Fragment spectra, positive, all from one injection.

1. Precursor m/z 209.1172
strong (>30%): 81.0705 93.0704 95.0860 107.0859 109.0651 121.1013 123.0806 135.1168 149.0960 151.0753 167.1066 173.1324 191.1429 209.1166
Mass differences fit C2H2O to 167.1066, C2H4O2 to 149.0960, C2H2O3 to 135.1168. Candidate ion formulas, none certain: C12H17O3+ 0.84. Under C12H17O3+: main product ions: 151.0753 C9H11O2+, 149.0960 C10H13O+, 135.1168 C10H15+, 109.0651 C7H9O+, 107.0859 C8H11+, 95.0860 C7H11+, 93.0704 C7H9+, 81.0705 C6H9+. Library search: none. RT = 13.7 min

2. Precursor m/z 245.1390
strong (>30%): 83.0865 [C6H11+ (loss of C6H10O5)] 111.0811 [C7H11O+ (loss of C5H10O4)] 189.1126 [C9H17O4+ (loss of C3H4O)]
medium (5-30%): 55.0553 [C4H7+ (loss of C8H14O5)] 57.0346 [C3H5O+ (loss of C9H16O4)] 69.0709 [C5H9+ (loss of C7H12O5)] 93.0707 [C7H9+ (loss of C5H12O5)] 95.0863 [C7H11+ (loss of C5H10O5)] 125.0967 [C8H13O+ (loss of C4H8O4)] 139.0757 [C8H11O2+ (loss of C4H10O3)] 157.0866 [C8H13O3+ (loss of C4H8O2)] 175.0972 [C8H15O4+ (loss of C4H6O)] 185.1329 245.1386 [C12H21O5+ (precursor)]
C12H21O5+; most likely C12H20O5 as [M+H]+. No structure assigned. RT = 11.4 min

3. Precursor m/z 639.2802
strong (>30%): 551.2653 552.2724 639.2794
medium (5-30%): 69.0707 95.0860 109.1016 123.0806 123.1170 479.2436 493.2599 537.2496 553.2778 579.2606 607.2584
Mass differences fit C2H4O2 to 579.2606. Candidate ion formulas, none certain: C28H48O14P+ 0.66; C33H44NaO11+ 0.27. The first would be C28H47O14P as [M+H]+. Under C28H48O14P+: main product ions: 607.2584 C27H44O13P+, 579.2606 C26H44O12P+, 551.2653 C25H44O11P+, 537.2496 C24H42O11P+, 493.2599 C23H42O9P+, 479.2436 C22H40O9P+, 123.1170 C9H15+, 109.1016 C8H13+, 95.0860 C7H11+, 69.0707 C5H9+. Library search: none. RT = 13.3 min

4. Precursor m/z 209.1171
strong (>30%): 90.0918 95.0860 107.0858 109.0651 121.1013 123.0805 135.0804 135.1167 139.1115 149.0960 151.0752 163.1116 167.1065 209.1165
Mass differences fit C2H2O to 167.1065, CH2O2 to 163.1116, C2H4O2 to 149.0960, C2H2O3 to 135.1167. By mass alone: 135.1167 C10H15+, 107.0858 C8H11+, 95.0860 C7H11+, 90.0918 C4H12NO+. No formula scored well. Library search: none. RT = 12.8 min

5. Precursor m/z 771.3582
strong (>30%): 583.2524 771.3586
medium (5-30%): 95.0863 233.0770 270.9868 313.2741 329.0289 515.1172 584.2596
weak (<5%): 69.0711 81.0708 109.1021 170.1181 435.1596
By mass alone: 109.1021 C8H13+, 95.0863 C7H11+, 81.0708 C6H9+, 69.0711 C5H9+. No formula scored well. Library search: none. RT = 14.7 min

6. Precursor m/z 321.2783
strong (>30%): 69.0705 [C5H9+] 71.0862 [C5H11+] 81.0704 [C6H9+] 95.0859 [C7H11+] 97.1015 [C7H13+] 99.0808 [C6H11O+] 107.0857 [C8H11+] 109.1013 [C8H13+] 121.1012 123.0804 125.0960 [C8H13O+ (loss of C13H24O)] 164.1066 192.1378 290.2107
Best ion formula, uncertain: C21H37O2+. This scan alone may not settle the call. RT = 12.3 min

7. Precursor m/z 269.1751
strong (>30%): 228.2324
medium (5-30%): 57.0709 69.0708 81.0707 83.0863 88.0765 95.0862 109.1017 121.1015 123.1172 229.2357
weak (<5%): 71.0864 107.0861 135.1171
Best ion formula, uncertain: C15H25O4+. Much of the strong signal is not assigned to this ion. RT = 11.6 min

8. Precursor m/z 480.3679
strong (>30%): 83.0862 [C6H11+] 95.0860 [C7H11+] 107.0859 [C8H11+] 109.1016 [C8H13+] 125.0962 [C8H13O+] 170.1174
medium (5-30%): 67.0551 [C5H7+] 69.0707 [C5H9+] 81.0705 [C6H9+] 97.1016 [C7H13+] 123.0807 123.1170 [C9H15+] 135.0805 480.3705 [C28H50NO5+ (precursor)]
The ion is C28H50NO5+. RT = 11.7 min

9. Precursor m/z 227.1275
strong (>30%): 81.0705 [C6H9+ (loss of C6H10O4)] 95.0860 [C7H11+ (loss of C5H8O4)] 109.0651 [C7H9O+ (loss of C5H10O3)] 109.1015 [C8H13+ (loss of C4H6O4)] 121.1013 123.0805
medium (5-30%): 67.0550 [C5H7+ (loss of C7H12O4)] 69.0707 [C5H9+ (loss of C7H10O4)] 83.0862 [C6H11+ (loss of C6H8O4)] 97.0653 [C6H9O+ (loss of C6H10O3)] 107.0859 [C8H11+ (loss of C4H8O4)] 149.0961 [C10H13O+ (loss of C2H6O3)] 167.1064 169.0857
C12H19O4+; most likely C12H18O4 as [M+H]+. No structure assigned. RT = 14.4 min

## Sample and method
Source given for the study: environmental samples
Sample: method: laboratory 12; extract: PPL solid-phase extraction; material: algae extract 45% in marine DOM
Dataset: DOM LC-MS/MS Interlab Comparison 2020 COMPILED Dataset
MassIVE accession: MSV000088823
